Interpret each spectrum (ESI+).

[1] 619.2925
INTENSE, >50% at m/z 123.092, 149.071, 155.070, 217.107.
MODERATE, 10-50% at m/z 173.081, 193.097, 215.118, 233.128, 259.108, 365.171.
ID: Fragments with one fitting formula: 123.092 C7H11N2+. Eluted at 3.3 min.

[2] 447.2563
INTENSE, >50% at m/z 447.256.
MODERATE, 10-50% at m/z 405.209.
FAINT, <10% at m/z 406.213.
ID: Likely formula C20H40O9 ([M+Na]+, ion C20H40NaO9+). Class: Organooxygen compounds. Another ion of the same compound would help confirm this. Eluted at 3.3 min.
Annotated peaks: 447.256 C20H40NaO9+ (precursor); 405.209 C17H34NaO9+ (C3H6 lost)

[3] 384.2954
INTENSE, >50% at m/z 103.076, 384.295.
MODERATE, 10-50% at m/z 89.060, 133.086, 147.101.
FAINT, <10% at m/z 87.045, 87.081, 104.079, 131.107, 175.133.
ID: Likely formula C18H38O7 ([M+NH4]+, ion C18H42NO7+). Class: Organooxygen compounds. Eluted at 3.4 min.
Candidates for C18H38O7 [M+NH4]+, with the chance of each: CCCCCOCCOCCOCCOCCOCCOCCOC: 18%; CCC(C)COCCOCCOCCOCCOCCOCCOC: 14%; CC(C)OCCOCCOCCOCCOCCOCCOC(C)C: 6%; COCCOCCOCCOCCOCCOCCOCCC(C)C: 5%; not listed: 57%
Annotated peaks: 384.295 C18H42NO7+ (precursor); 175.133 C9H19O3+; 147.101 C7H15O3+; 133.086 C6H13O3+; 131.107 C7H15O2+; 103.076 C5H11O2+; 89.060 C4H9O2+; 87.081 C5H11O+; 87.045 C4H7O2+

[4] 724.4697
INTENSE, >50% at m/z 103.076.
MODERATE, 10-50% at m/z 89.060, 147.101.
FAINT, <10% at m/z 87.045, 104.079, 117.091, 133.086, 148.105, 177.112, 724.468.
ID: Tentatively COCCOCCOCCOCCOCCOCCOCCOCCOCCOCCOCCOCCOCCOCCOCCOC (C32H66O16, [M+NH4]+). Class: Organooxygen compounds. Eluted at 3.4 min.
Candidates for C32H66O16 [M+NH4]+, with the chance of each: COCCOCCOCCOCCOCCOCCOCCOCCOCCOCCOCCOCCOCCOCCOCCOC: 67%; not listed: 33%
Annotated peaks: 724.468 C32H70NO16+ (precursor); 147.101 C7H15O3+; 133.086 C6H13O3+; 117.091 C6H13O2+; 103.076 C5H11O2+; 89.060 C4H9O2+

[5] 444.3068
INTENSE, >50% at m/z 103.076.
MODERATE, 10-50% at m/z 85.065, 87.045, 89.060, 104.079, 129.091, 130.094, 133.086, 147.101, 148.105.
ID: Best ion formula, uncertain: C20H44NO9+. The selected precursor is its M+2 isotope peak. Eluted at 3.4 min.

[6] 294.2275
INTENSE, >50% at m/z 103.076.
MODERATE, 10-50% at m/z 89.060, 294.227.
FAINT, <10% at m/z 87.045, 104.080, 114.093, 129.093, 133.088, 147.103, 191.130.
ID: Best ion formula, uncertain: C14H32NO5+. Eluted at 3.4 min.
Annotated peaks: 294.227 C14H32NO5+ (precursor); 103.076 C5H11O2+; 89.060 C4H9O2+; 87.045 C4H7O2+

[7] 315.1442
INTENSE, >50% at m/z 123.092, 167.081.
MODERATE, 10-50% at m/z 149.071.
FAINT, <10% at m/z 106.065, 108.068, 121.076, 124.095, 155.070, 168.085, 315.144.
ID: Best ion formula, uncertain: C15H23O7+. Another ion of the same compound would help confirm this. Much of the strong signal is not assigned to this ion. Eluted at 3.4 min.

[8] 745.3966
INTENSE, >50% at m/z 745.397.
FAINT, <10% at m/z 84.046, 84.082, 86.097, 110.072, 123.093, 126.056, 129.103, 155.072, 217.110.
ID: Fragments with one fitting formula: 129.103 C6H13N2O+, 123.093 C7H11N2+, 86.097 C5H12N+. Eluted at 3.4 min.

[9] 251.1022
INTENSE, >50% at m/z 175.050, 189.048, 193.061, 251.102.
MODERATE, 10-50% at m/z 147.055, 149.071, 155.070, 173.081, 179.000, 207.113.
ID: Likely formula C12H14N2O4 ([M+H]+, ion C12H15N2O4+). Eluted at 3.4 min.
Annotated peaks: 251.102 C12H15N2O4+ (precursor); 207.113 C11H15N2O2+ (CO2 lost); 193.061 C9H9N2O3+ (C3H6O lost); 175.050 C9H7N2O2+ (C3H8O2 lost); 149.071 C8H9N2O+; 147.055 C8H7N2O+

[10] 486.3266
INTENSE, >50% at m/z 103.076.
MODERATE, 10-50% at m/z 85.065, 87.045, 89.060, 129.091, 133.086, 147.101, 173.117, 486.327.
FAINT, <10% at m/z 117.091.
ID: Tentatively C=CCOCCOCCOCCOCCOCCOCCOCCOCCOCCOC (C22H44O10, [M+NH4]+). Class: Organooxygen compounds. Eluted at 3.4 min.
Candidates for C22H44O10 [M+NH4]+, with the chance of each: C=CCOCCOCCOCCOCCOCCOCCOCCOCCOCCOC: 61%; not listed: 39%
Annotated peaks: 486.327 C22H48NO10+ (precursor); 173.117 C9H17O3+; 147.101 C7H15O3+; 133.086 C6H13O3+; 129.091 C7H13O2+; 117.091 C6H13O2+; 103.076 C5H11O2+; 89.060 C4H9O2+; 87.045 C4H7O2+; 85.065 C5H9O+

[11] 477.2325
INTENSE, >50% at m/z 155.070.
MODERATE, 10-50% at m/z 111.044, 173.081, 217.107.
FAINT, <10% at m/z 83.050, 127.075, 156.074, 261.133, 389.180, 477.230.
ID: Likely formula C22H36O11 ([M+H]+, ion C22H37O11+). Eluted at 3.4 min.
Candidates for C22H36O11 [M+H]+, with the chance of each: O=C1CCCCC(=O)OCCOCCOC(=O)CCCCC(=O)OCCOCCOCCO1 (in silico): 20%; not listed: 80%
Annotated peaks: 477.230 C22H37O11+ (precursor); 389.180 C18H29O9+ (C4H8O2 lost); 261.133 C12H21O6+; 217.107 C10H17O5+; 127.075 C7H11O2+; 111.044 C6H7O2+; 83.050 C5H7O+

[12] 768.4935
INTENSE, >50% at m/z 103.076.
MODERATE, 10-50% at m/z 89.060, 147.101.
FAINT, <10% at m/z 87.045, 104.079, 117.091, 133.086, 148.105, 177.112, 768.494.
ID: Tentatively COCCOCCOCCOCCOCCOCCOCCOCCOCCOCCOCCOCCOCCOCCOCCOCCOC (C34H70O17, [M+NH4]+). Class: Organooxygen compounds. Eluted at 3.4 min.
Candidates for C34H70O17 [M+NH4]+, with the chance of each: COCCOCCOCCOCCOCCOCCOCCOCCOCCOCCOCCOCCOCCOCCOCCOCCOC: 64%; not listed: 36%
Annotated peaks: 768.494 C34H74NO17+ (precursor); 147.101 C7H15O3+; 133.086 C6H13O3+; 117.091 C6H13O2+; 103.076 C5H11O2+; 89.060 C4H9O2+

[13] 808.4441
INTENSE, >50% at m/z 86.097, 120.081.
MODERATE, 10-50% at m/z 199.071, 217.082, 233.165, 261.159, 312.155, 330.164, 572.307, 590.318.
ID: Likely formula C38H61N7O12 ([M+H]+, ion C38H62N7O12+). Eluted at 3.4 min.
Annotated peaks: 261.159 C15H21N2O2+; 233.165 C14H21N2O+; 217.082 C8H13N2O5+; 199.071 C8H11N2O4+; 120.081 C8H10N+; 86.097 C5H12N+

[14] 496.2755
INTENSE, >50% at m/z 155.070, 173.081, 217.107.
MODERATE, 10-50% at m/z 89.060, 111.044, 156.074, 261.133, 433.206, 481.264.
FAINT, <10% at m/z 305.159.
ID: Likely formula C22H38O11 ([M+NH4]+, ion C22H42NO11+). Eluted at 3.4 min.
Annotated peaks: 433.206 C20H33O10+ (C2H9NO lost); 305.159 C14H25O7+; 261.133 C12H21O6+; 217.107 C10H17O5+; 111.044 C6H7O2+; 89.060 C4H9O2+

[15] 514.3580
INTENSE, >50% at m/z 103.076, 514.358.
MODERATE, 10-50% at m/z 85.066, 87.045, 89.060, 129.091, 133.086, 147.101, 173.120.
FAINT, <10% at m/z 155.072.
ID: Fragments with one fitting formula: 103.076 C5H11O2+, 89.060 C4H9O2+, 87.045 C4H7O2+. Eluted at 3.4 min.

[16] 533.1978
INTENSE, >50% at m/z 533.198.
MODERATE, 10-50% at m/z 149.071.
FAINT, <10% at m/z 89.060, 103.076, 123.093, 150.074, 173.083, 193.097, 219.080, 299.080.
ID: Fragments with one fitting formula: 103.076 C5H11O2+, 89.060 C4H9O2+. Eluted at 3.4 min.

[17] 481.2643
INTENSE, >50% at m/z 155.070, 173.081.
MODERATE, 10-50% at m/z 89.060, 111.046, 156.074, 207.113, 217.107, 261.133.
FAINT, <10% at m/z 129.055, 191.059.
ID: Likely formula C22H40O11 ([M+H]+, ion C22H41O11+). Eluted at 3.4 min.
Candidates, with the chance of each: O=C1CCCCC(=O)OCCOCCOCCOCCOCCOCCOCCOCCO1 as [M+H]+ (in silico): 9%; O=C(CCCCC(=O)OCCOCCOCCOCCO)OCCOCCOCCOCCO as [M+H-H2O]+: 4%; not listed: 87%
Annotated peaks: 261.133 C12H21O6+; 217.107 C10H17O5+; 129.055 C6H9O3+; 89.060 C4H9O2+

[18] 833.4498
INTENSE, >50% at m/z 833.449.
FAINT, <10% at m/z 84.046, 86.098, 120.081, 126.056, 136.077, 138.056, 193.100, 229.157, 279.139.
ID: Fragments with one fitting formula: 138.056 C7H8NO2+, 120.081 C8H10N+. Eluted at 3.5 min.

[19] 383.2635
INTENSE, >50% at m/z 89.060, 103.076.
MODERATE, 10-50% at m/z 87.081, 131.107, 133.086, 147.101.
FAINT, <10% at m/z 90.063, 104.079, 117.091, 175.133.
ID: Tentatively CCCOCCOCCOCCOCCOCCOCCOCCOC (C18H38O8, [M+H]+). Class: Organooxygen compounds. Eluted at 3.5 min.
Candidates for C18H38O8 [M+H]+, with the chance of each: CCCOCCOCCOCCOCCOCCOCCOCCOC: 52%; COCCOCCOCCOCCOCCOCCOCCOC(C)C: 13%; not listed: 35%
Annotated peaks: 175.133 C9H19O3+; 147.101 C7H15O3+; 133.086 C6H13O3+; 131.107 C7H15O2+; 117.091 C6H13O2+; 103.076 C5H11O2+; 89.060 C4H9O2+; 87.081 C5H11O+

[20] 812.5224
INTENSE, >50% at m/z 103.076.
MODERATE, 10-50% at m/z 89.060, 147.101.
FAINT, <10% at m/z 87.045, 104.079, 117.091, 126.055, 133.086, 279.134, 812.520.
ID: Tentatively COCCOCCOCCOCCOCCOCCOCCOCCOCCOCCOCCOCCOCCOCCOCCOCCOCCOC (C36H74O18, [M+NH4]+). Class: Organooxygen compounds. Eluted at 3.5 min.
Candidates for C36H74O18 [M+NH4]+, with the chance of each: COCCOCCOCCOCCOCCOCCOCCOCCOCCOCCOCCOCCOCCOCCOCCOCCOCCOC: 58%; COCCOCCOCCOCCOCCOCC(COCCOCCOCCOCCOCCOC)OCCOCCOCCOCCOCCOC: 5%; not listed: 37%
Annotated peaks: 812.520 C36H78NO18+ (precursor); 147.101 C7H15O3+; 133.086 C6H13O3+; 117.091 C6H13O2+; 103.076 C5H11O2+; 89.060 C4H9O2+

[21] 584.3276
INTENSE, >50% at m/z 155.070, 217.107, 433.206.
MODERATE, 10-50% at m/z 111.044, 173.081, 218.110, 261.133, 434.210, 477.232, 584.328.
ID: Likely formula C26H46O13 ([M+NH4]+, ion C26H50NO13+). Eluted at 3.5 min.
Candidates for C26H46O13 [M+NH4]+, with the chance of each: CCOCCOCCOC(=O)CCCCC(=O)OCCOCCOC(=O)CCCCC(=O)OCCOCCO (in silico): 12%; not listed: 88%
Annotated peaks: 584.328 C26H50NO13+ (precursor); 261.133 C12H21O6+; 217.107 C10H17O5+; 111.044 C6H7O2+

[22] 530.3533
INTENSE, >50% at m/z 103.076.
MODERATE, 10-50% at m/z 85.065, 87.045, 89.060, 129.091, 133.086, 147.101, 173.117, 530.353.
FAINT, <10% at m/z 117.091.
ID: Tentatively C=CCOCCOCCOCCOCCOCCOCCOCCOCCOCCOCCOC (C24H48O11, [M+NH4]+). Class: Organooxygen compounds. Eluted at 3.5 min.
Candidates for C24H48O11 [M+NH4]+, with the chance of each: C=CCOCCOCCOCCOCCOCCOCCOCCOCCOCCOCCOC: 53%; C=COCCCOCCOCCOCCOCCOCCOCCOCCOCCOCCOC: 3%; not listed: 44%
Annotated peaks: 530.353 C24H52NO11+ (precursor); 173.117 C9H17O3+; 147.101 C7H15O3+; 133.086 C6H13O3+; 129.091 C7H13O2+; 117.091 C6H13O2+; 103.076 C5H11O2+; 89.060 C4H9O2+; 87.045 C4H7O2+; 85.065 C5H9O+

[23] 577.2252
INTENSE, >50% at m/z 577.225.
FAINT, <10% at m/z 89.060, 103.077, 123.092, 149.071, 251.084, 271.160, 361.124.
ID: Composition C24H42KO13+; not identified further. Another ion of the same compound would help confirm this. Eluted at 3.5 min.

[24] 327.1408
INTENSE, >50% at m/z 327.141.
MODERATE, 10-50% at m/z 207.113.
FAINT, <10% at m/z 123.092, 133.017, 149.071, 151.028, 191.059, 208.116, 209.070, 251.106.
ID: Reads as calcium adduct ion (CaC14H27N2O2S+). Eluted at 3.5 min.

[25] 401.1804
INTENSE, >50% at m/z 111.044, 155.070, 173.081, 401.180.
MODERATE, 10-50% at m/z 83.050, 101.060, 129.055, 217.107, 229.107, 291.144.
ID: Reads as magnesium adduct ion (MgC13H33N2O8S+). Eluted at 3.5 min.

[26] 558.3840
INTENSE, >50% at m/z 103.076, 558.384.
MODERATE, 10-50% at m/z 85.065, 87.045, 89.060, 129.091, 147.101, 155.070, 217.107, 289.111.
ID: Likely formula C26H52O11 ([M+NH4]+, ion C26H56NO11+). A better scan would help confirm this. Eluted at 3.5 min.
Candidates, with the chance of each: COCCOCCOCCOCCOCCOCCOCCOCCOCCCCC(=O)OC(C)(C)C as [M+NH4]+ (in silico): 6%; CCCNCCOCCOCCOCCOCCOCCOCCOCCOCCOCCOCCOC as [M+H]+: 5%; not listed: 89%
Annotated peaks: 558.384 C26H56NO11+ (precursor); 217.107 C10H17O5+; 147.101 C7H15O3+; 129.091 C7H13O2+; 103.076 C5H11O2+; 89.060 C4H9O2+; 87.045 C4H7O2+; 85.065 C5H9O+

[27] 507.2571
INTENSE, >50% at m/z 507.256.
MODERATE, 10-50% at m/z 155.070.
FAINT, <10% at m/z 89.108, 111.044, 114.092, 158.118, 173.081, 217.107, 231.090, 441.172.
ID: Likely formula C22H44O10 ([M+K]+, ion C22H44KO10+). Another ion of the same compound would help confirm this. Eluted at 3.5 min.
Annotated peaks: 507.256 C22H44KO10+ (precursor); 217.107 C10H17O5+; 111.044 C6H7O2+

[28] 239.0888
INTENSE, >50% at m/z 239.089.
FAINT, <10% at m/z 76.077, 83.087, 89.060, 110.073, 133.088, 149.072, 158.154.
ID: Composition C10H16NaO5+; not identified further. Another ion of the same compound would help confirm this. Eluted at 3.5 min.

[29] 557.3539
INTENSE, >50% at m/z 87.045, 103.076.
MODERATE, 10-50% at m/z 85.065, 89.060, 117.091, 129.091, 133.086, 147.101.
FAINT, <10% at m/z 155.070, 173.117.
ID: Tentatively C=CCOCCOCCOCCOCCOCCOCCOCCOCCOCCOCCOCCOC (C26H52O12, [M+H]+). Class: Organooxygen compounds. Eluted at 3.6 min.
Candidates for C26H52O12 [M+H]+, with the chance of each: C=CCOCCOCCOCCOCCOCCOCCOCCOCCOCCOCCOCCOC: 61%; COCCOCCOCCOCCOCCOCCOCCOCCOCCOCCOC1CCCCO1: 6%; C=COCCCOCCOCCOCCOCCOCCOCCOCCOCCOCCOCCOC: 3%; not listed: 30%
Annotated peaks: 173.117 C9H17O3+; 147.101 C7H15O3+; 133.086 C6H13O3+; 129.091 C7H13O2+; 117.091 C6H13O2+; 103.076 C5H11O2+; 89.060 C4H9O2+; 87.045 C4H7O2+; 85.065 C5H9O+

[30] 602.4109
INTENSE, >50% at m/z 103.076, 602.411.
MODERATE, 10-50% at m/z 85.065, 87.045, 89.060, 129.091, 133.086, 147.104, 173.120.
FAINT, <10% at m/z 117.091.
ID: Best ion formula, uncertain: C28H60NO12+. Eluted at 3.6 min.
Annotated peaks: 602.411 C28H60NO12+ (precursor); 173.120 C12H15N+•; 133.086 C6H13O3+; 129.091 C7H13O2+; 117.091 C6H13O2+; 103.076 C5H11O2+; 89.060 C4H9O2+; 87.045 C4H7O2+; 85.065 C5H9O+

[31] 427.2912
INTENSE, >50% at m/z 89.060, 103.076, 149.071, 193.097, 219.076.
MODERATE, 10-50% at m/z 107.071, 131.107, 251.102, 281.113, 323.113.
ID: Best ion formula, uncertain: C20H43O9+. Much of the strong signal is not assigned to this ion. Eluted at 3.6 min.

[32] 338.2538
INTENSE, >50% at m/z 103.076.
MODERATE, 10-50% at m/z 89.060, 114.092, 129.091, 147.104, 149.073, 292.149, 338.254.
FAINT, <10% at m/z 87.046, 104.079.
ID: Best ion formula, uncertain: C16H36NO6+. Another ion of the same compound would help confirm this. Eluted at 3.6 min.
Annotated peaks: 338.254 C16H36NO6+ (precursor); 129.091 C7H13O2+; 114.092 C6H12NO+; 103.076 C5H11O2+; 89.060 C4H9O2+

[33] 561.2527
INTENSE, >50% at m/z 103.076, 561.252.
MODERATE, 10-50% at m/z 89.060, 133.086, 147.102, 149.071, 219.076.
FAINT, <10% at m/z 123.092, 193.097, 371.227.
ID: Likely formula C24H42O13 ([M+Na]+, ion C24H42NaO13+). Class: Carboxylic acids and derivatives. Another ion of the same compound would help confirm this. Eluted at 3.6 min.
Annotated peaks: 561.252 C24H42NaO13+ (precursor); 371.227 C16H35O9+; 147.102 C7H15O3+; 133.086 C6H13O3+; 103.076 C5H11O2+; 89.060 C4H9O2+

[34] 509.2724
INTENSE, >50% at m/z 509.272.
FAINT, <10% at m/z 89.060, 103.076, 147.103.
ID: Best ion formula, uncertain: C22H46KO10+. Another ion of the same compound would help confirm this. Eluted at 3.6 min.
Annotated peaks: 509.272 C22H46KO10+ (precursor); 103.076 C5H11O2+; 89.060 C4H9O2+

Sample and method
Source: Homo sapiens
Mass spectrometer: Q Exactive
Preparation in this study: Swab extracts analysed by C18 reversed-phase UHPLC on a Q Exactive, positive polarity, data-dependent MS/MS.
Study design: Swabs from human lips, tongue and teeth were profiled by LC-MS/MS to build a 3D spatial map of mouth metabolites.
Method: C18 RP-UHPLC, Q Exactive, positive mode
Material: mouth swab
Title: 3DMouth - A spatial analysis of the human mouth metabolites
Tags: Human, Swab, Mouth, Teeth
MassIVE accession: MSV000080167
